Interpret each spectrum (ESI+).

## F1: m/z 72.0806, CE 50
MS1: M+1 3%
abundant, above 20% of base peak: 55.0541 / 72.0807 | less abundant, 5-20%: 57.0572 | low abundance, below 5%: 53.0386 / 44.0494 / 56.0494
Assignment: Ion formula C4H10N+; adduct and structure open. May be an in-source fragment. Eluted at 9.5 min.
Fragment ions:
- 72.0807 = C4H10N+ (precursor)
- 55.0541 = C4H7+

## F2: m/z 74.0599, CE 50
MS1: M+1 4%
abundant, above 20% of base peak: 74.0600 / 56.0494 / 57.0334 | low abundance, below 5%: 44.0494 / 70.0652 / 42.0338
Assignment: C3H8NO+; most likely C3H7NO as [M+H]+. No structure assigned. Eluted at 9.5 min.
Fragment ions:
- 74.0600 = C3H8NO+ (precursor)
- 57.0334 = C3H5O+
- 56.0494 = C3H6N+
- 44.0494 = C2H6N+
Candidates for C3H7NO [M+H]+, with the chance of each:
- Aminoacetone, CC(=O)CN, p=16%
- Propanamide, CCC(N)=O, p=4%
- other, p=80%

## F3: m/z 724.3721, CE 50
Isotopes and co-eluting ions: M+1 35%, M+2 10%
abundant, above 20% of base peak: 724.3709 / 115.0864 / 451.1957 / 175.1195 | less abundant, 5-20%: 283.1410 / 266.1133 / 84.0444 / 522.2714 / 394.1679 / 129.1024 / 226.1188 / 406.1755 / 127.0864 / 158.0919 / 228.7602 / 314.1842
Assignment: Best ion formula, uncertain: C30H50N11O10+. Eluted at 9.4 min.
Fragment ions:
- 724.3709 = C30H50N11O10+ (precursor)
- 451.1957 = C21H29N3O8+•
- 394.1679 = C12H24N7O8+
- 314.1842 = C14H20N9+
- 283.1410 = C13H15N8+
- 266.1133 = C12H16N3O4+
- 226.1188 = C10H16N3O3+
- 175.1195 = C6H15N4O2+
- 158.0919 = C6H12N3O2+
- 129.1024 = C6H13N2O+
- 127.0864 = C6H11N2O+
- 115.0864 = C5H11N2O+
- 84.0444 = C4H6NO+
Candidates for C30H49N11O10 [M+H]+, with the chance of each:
- CC(C)C(NC(=O)CNC(=O)C(CCC(N)=O)NC(=O)C1CCCN1C(=O)CNC(=O)C1CCC(=O)N1)C(=O)NC(CCCNC(=N)N)C(=O)O (in silico), p=13%
- other, p=87%

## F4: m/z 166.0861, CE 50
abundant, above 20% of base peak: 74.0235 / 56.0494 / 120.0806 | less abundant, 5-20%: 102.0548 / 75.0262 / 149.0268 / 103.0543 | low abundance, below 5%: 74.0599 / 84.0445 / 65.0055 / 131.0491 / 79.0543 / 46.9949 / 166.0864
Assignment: Likely Phenylalanine, NC(Cc1ccccc1)C(=O)O (C9H11NO2, [M+H]+). Likely class: Carboxylic acids and derivatives. The spectrum may be mixed. Eluted at 9.5 min.
Fragment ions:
- 166.0864 = C9H12NO2+ (precursor)
- 120.0806 = C8H10N+ phenylalanine immonium
- 103.0543 = C8H7+
- 102.0548 = C4H8NO2+
- 74.0599 = C3H8NO+
- 74.0235 = C2H4NO2+
- 56.0494 = C3H6N+
Candidates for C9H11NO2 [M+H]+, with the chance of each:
- Phenylalanine, NC(Cc1ccccc1)C(=O)O, p=85%
- other, p=15%

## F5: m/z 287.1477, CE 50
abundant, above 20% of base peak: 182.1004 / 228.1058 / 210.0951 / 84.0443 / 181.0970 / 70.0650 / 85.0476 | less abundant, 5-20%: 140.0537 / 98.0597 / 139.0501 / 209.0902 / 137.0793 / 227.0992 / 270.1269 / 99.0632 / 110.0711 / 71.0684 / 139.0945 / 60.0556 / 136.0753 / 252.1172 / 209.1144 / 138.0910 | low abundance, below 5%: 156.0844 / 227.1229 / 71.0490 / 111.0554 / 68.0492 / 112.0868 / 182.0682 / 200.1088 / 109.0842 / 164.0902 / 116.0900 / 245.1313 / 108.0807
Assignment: Fragments with one fitting formula: 139.0501 C6H7N2O2+, 138.0910 C8H12NO+, 136.0753 C8H10NO+, 110.0711 C5H8N3+, 98.0597 C5H8NO+, 84.0443 C4H6NO+, 70.0650 C4H8N+. Often a marker: 84.0443 (glutamate or glutamine fragment), 70.0650 (proline immonium); isomers are possible. The spectrum may be mixed. Eluted at 9.4 min.

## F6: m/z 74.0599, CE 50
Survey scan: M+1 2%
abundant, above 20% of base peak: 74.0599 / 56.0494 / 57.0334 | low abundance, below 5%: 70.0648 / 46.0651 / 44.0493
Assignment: C3H8NO+; most likely C3H7NO as [M+H]+. No structure assigned. Eluted at 9.4 min.
Fragment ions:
- 74.0599 = C3H8NO+ (precursor)
- 57.0334 = C3H5O+
- 56.0494 = C3H6N+
Candidates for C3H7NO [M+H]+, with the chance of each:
- Aminoacetone, CC(=O)CN, p=23%
- other, p=77%

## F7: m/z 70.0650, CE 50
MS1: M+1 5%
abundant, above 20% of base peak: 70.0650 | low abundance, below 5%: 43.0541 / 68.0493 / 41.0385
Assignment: Ion formula C4H8N+; adduct and structure open. May be an in-source fragment. Eluted at 9.5 min.
Fragment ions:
- 70.0650 = C4H8N+ (precursor)
- 43.0541 = C3H7+
- 41.0385 = C3H5+

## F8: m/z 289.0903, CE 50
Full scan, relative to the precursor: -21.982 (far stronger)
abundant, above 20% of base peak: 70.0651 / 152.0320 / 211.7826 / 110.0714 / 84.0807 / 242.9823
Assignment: Best ion formula, uncertain: C11H14N4NaO4+. This scan alone may not settle the call. Eluted at 9.4 min.
Fragment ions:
- 152.0320 = C5H7NNaO3+
- 110.0714 = C5H8N3+
- 84.0807 = C5H10N+
- 70.0651 = C4H8N+
Candidates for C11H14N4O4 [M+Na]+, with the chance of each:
- O=C1CCC(C(=O)NC(Cc2cnc[nH]2)C(=O)O)N1, p=28%
- other, p=72%

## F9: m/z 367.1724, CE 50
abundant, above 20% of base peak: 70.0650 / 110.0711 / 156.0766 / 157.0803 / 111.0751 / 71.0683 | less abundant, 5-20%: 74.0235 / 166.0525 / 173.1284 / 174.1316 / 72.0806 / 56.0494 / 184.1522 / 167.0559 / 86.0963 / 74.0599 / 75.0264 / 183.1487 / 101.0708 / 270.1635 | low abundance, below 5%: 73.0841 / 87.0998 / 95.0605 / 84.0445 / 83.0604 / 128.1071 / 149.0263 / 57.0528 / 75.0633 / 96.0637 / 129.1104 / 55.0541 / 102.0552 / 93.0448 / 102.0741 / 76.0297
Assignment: C14H28N3O6S+; most likely C14H27N3O6S as [M+H]+. No structure assigned. The selected precursor is its M+1 isotope peak. The spectrum may be mixed. Eluted at 9.4 min.

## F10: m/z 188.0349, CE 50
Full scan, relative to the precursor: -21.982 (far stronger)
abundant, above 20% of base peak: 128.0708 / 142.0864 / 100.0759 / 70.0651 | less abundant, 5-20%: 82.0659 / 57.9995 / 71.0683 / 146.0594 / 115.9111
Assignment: Ion formula C5H11NNaO3S+; adduct and structure open. Another ion of the same compound would help confirm this. Some main peaks are unassigned, so the spectrum may be mixed. Eluted at 9.4 min.

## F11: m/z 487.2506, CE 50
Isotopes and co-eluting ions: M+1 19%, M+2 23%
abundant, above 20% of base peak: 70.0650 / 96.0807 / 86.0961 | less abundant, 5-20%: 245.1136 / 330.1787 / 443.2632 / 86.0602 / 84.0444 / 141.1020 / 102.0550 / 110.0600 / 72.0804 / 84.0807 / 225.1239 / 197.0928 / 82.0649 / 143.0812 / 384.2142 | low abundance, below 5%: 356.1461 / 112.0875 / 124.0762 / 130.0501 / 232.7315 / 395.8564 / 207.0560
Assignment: C20H35N6O8+; most likely C10H17N3O4 as [2M+H]+. No structure assigned. Another ion of the same compound would help confirm this. Eluted at 9.4 min.
Fragment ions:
- 330.1787 = C15H26N2O6+•
- 225.1239 = C11H17N2O3+
- 197.0928 = C9H13N2O3+
- 143.0812 = C6H11N2O2+
- 141.1020 = C7H13N2O+
- 112.0875 = C5H10N3+
- 110.0600 = C6H8NO+
- 102.0550 = C4H8NO2+
- 96.0807 = C6H10N+
- 86.0961 = C5H12N+
- 86.0602 = C4H8NO+
- 84.0807 = C5H10N+
- 84.0444 = C4H6NO+
- 82.0649 = C5H8N+
- 72.0804 = C4H10N+
- 70.0650 = C4H8N+

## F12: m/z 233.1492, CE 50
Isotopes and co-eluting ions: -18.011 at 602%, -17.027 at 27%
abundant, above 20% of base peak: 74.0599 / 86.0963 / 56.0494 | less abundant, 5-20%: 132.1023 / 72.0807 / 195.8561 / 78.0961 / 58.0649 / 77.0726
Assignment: C10H21N2O4+; most likely C10H20N2O4 as [M+H]+. No structure assigned. Eluted at 9.4 min.
Fragment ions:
- 132.1023 = C6H14NO2+
- 86.0963 = C5H12N+
- 74.0599 = C3H8NO+
- 72.0807 = C4H10N+
- 58.0649 = C3H8N+
- 56.0494 = C3H6N+
Candidates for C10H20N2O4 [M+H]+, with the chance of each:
- Threonylleucine, CC(C)CC(NC(=O)C(N)C(C)O)C(=O)O, p=30%
- Thr-Ile, CCC(C)C(NC(=O)C(N)C(C)O)C(=O)O, p=10%
- other, p=60%

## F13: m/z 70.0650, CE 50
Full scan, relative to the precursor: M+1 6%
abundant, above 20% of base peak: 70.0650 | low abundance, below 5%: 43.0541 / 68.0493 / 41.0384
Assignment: Ion formula C4H8N+; adduct and structure open. Eluted at 9.4 min.
Fragment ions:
- 70.0650 = C4H8N+ (precursor)
- 43.0541 = C3H7+
- 41.0384 = C3H5+

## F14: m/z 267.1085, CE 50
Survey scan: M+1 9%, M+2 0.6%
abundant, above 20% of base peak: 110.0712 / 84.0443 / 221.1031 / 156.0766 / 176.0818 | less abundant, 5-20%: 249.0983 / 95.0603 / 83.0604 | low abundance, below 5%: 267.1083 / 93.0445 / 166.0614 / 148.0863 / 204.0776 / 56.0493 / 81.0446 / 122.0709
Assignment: [M+H]+ of C11H14N4O4; a weak lead is O=C1CCC(C(=O)NC(Cc2cnc[nH]2)C(=O)O)N1 or something close to it. Likely class: Carboxylic acids and derivatives. Eluted at 9.4 min.
Fragment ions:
- 267.1083 = C11H15N4O4+ (precursor)
- 249.0983 = C11H13N4O3+
- 221.1031 = C10H13N4O2+
- 176.0818 = C9H10N3O+
- 156.0766 = C6H10N3O2+
- 110.0712 = C5H8N3+
- 95.0603 = C5H7N2+
- 84.0443 = C4H6NO+
- 83.0604 = C4H7N2+
Candidates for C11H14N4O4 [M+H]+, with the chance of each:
- O=C1CCC(C(=O)NC(Cc2cnc[nH]2)C(=O)O)N1, p=37%
- other, p=63%

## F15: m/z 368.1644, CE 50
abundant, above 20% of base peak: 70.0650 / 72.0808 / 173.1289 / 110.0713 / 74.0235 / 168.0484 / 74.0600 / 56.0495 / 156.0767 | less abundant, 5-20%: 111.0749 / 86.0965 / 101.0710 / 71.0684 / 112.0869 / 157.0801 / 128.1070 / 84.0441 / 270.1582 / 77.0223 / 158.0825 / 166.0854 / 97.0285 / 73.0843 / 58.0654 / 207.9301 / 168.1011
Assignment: Fragments with one fitting formula: 156.0767 C6H10N3O2+, 128.1070 C7H14NO+, 112.0869 C5H10N3+, 110.0713 C5H8N3+, 101.0710 C4H9N2O+, 97.0285 C5H5O2+, 86.0965 C5H12N+, 84.0441 C4H6NO+, 74.0600 C3H8NO+, 74.0235 C2H4NO2+, 72.0808 C4H10N+, 70.0650 C4H8N+, 58.0654 C3H8N+, 56.0495 C3H6N+. Often a marker: 110.0713 (histidine immonium), 86.0965 (leucine or isoleucine immonium), 70.0650 (proline immonium); isomers are possible. The spectrum may be mixed. Eluted at 9.4 min.

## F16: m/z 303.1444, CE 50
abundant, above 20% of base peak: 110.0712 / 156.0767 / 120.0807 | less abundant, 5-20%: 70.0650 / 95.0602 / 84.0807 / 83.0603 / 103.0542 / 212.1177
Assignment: Fragments with one fitting formula: 156.0767 C6H10N3O2+, 120.0807 C8H10N+, 110.0712 C5H8N3+, 103.0542 C8H7+, 95.0602 C5H7N2+, 84.0807 C5H10N+, 83.0603 C4H7N2+, 70.0650 C4H8N+. Often a marker: 120.0807 (phenylalanine immonium), 110.0712 (histidine immonium), 70.0650 (proline immonium); isomers are possible. Eluted at 9.4 min.

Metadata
Organism: Escherichia coli
Acquired on: Thermo Orbitrap Exploris 240
Dose: 4x MIC
Strain: clinical isolate
Material: culture supernatant
Time: 0 h
Data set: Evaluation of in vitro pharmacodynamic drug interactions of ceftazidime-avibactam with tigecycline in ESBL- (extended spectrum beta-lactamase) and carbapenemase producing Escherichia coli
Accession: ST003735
